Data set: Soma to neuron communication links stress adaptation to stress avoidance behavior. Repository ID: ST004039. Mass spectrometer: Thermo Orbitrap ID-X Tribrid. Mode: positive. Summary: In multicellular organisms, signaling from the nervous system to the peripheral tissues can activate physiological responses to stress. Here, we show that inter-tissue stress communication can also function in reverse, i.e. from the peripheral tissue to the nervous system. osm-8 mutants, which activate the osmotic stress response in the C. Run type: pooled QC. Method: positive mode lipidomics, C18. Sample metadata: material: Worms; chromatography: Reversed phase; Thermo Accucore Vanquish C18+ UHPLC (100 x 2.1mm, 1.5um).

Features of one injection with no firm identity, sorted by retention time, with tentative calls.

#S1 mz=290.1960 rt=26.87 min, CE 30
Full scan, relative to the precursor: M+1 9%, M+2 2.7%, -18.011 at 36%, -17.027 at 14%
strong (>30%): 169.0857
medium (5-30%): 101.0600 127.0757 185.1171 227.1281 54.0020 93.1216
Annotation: Ion C14H28NO5+, likely [M+NH4]+ of C14H24O5; structure open. Some main peaks are unassigned, so the spectrum may be mixed.

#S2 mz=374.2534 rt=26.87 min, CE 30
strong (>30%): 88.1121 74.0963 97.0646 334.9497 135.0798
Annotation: Ion formula probably C19H36NO6+. Confidence 0.85. The spectrum may be mixed.
Fragment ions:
  135.0798 = C9H11O+
  97.0646 = C6H9O+
  88.1121 = C5H14N+
  74.0963 = C4H12N+

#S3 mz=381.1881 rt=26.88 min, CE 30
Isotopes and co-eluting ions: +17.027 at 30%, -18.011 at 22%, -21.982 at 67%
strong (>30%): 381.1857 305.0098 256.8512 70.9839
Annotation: Ion formula probably C18H30NaO7+. This ion alone may not settle the call. Some main peaks are unassigned, so the spectrum may be mixed.

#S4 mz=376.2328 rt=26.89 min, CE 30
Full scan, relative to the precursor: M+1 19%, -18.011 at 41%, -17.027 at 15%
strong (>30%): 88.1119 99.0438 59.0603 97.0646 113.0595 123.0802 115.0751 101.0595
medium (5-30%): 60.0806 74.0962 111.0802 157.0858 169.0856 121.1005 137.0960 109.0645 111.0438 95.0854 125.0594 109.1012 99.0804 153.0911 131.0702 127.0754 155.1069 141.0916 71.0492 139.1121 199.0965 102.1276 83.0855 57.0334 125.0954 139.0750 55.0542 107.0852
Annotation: Ion formula probably C18H34NO7+. Confidence 0.65.
Fragment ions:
  199.0965 = C10H15O4+
  169.0856 = C9H13O3+
  157.0858 = C8H13O3+
  155.1069 = C9H15O2+
  153.0911 = C9H13O2+
  141.0916 = C8H13O2+
  139.1121 = C9H15O+
  139.0750 = C8H11O2+
  137.0960 = C9H13O+
  131.0702 = C6H11O3+
  127.0754 = C7H11O2+
  125.0954 = C8H13O+
  125.0594 = C7H9O2+
  123.0802 = C8H11O+
  121.1005 = C9H13+
  115.0751 = C6H11O2+
  113.0595 = C6H9O2+
  111.0802 = C7H11O+
  111.0438 = C6H7O2+
  109.1012 = C8H13+
  109.0645 = C7H9O+
  107.0852 = C8H11+
  101.0595 = C5H9O2+
  99.0804 = C6H11O+
  99.0438 = C5H7O2+
  97.0646 = C6H9O+
  95.0854 = C7H11+
  83.0855 = C6H11+
  71.0492 = C4H7O+
  57.0334 = C3H5O+
  55.0542 = C4H7+

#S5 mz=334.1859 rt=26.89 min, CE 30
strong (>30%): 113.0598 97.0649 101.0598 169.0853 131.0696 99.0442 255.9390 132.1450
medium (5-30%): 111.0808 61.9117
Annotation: Ion C15H28NO7+, likely [M+NH4]+ of C15H24O7; structure open. Confidence 0.78. The spectrum may be mixed.
Fragment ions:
  169.0853 = C9H13O3+
  131.0696 = C6H11O3+
  113.0598 = C6H9O2+
  111.0808 = C7H11O+
  101.0598 = C5H9O2+
  99.0442 = C5H7O2+
  97.0649 = C6H9O+

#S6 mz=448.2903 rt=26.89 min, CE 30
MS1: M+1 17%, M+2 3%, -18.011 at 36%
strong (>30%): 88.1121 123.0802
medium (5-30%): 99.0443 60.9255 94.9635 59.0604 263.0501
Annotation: Composition C22H42NO8+; not identified further. This scan alone may not settle the call. Confidence 0.91.
Fragment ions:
  123.0802 = C8H11O+
  99.0443 = C5H7O2+

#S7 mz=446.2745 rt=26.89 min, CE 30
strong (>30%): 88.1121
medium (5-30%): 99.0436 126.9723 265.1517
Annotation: Ion formula probably C22H40NO8+. This ion alone may not settle the call. Confidence 0.53. The spectrum may be mixed.
Fragment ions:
  99.0436 = C5H7O2+
  88.1121 = C5H14N+

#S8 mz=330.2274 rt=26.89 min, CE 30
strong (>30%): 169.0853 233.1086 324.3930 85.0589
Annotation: Ion formula probably C17H32NO5+. Some main peaks are unassigned, so the spectrum may be mixed. The spectrum may be mixed.

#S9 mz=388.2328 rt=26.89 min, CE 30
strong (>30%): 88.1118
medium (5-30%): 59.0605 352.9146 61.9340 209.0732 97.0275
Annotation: Ion formula probably C19H34NO7+. This scan alone may not settle the call. Confidence 0.88. The spectrum may be mixed.
Fragment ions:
  97.0275 = C5H5O2+
  88.1118 = C5H14N+

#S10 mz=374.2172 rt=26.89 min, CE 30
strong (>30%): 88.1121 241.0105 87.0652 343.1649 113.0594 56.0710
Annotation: Ion formula probably C18H32NO7+. This scan alone may not settle the call. The spectrum may be mixed.

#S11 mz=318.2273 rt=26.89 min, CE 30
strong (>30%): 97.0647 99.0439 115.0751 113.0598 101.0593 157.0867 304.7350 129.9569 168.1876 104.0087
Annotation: Ion formula probably C16H32NO5+. Confidence 0.83. The spectrum may be mixed.
Fragment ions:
  115.0751 = C6H11O2+
  113.0598 = C6H9O2+
  101.0593 = C5H9O2+
  99.0439 = C5H7O2+
  97.0647 = C6H9O+

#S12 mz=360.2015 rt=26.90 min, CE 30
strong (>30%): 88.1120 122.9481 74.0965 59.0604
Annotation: Ion formula probably C17H30NO7+. This scan alone may not settle the call. Confidence 0.74. The spectrum may be mixed.
Fragment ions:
  88.1120 = C5H14N+
  74.0965 = C4H12N+

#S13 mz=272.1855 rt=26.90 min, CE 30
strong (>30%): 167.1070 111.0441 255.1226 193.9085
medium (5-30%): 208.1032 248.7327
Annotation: Composition C14H26NO4+; not identified further. This scan alone may not settle the call. Confidence 0.91. The spectrum may be mixed.
Fragment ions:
  167.1070 = C10H15O2+
  111.0441 = C6H7O2+

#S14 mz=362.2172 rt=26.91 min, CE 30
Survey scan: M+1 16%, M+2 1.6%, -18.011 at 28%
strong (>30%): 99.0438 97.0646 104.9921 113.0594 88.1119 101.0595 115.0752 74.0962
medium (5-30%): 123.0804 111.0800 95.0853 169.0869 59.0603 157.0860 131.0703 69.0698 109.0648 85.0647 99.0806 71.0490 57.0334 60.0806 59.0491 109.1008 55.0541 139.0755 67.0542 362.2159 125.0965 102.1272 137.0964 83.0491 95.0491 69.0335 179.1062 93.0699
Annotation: Ion formula probably C17H32NO7+. Confidence 0.59.
Fragment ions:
  362.2159 = precursor
  179.1062 = C11H15O2+
  157.0860 = C8H13O3+
  139.0755 = C8H11O2+
  137.0964 = C9H13O+
  131.0703 = C6H11O3+
  125.0965 = C8H13O+
  123.0804 = C8H11O+
  115.0752 = C6H11O2+
  113.0594 = C6H9O2+
  111.0800 = C7H11O+
  109.1008 = C8H13+
  109.0648 = C7H9O+
  101.0595 = C5H9O2+
  99.0806 = C6H11O+
  99.0438 = C5H7O2+
  97.0646 = C6H9O+
  95.0853 = C7H11+
  95.0491 = C6H7O+
  93.0699 = C7H9+
  85.0647 = C5H9O+
  83.0491 = C5H7O+
  71.0490 = C4H7O+
  69.0698 = C5H9+
  69.0335 = C4H5O+
  67.0542 = C5H7+
  59.0491 = C3H7O+
  57.0334 = C3H5O+
  55.0541 = C4H7+

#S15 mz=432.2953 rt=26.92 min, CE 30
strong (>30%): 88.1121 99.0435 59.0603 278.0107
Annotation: Ion formula probably C22H42NO7+. This scan alone may not settle the call. Confidence 0.71. The spectrum may be mixed.
Fragment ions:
  99.0435 = C5H7O2+
  88.1121 = C5H14N+
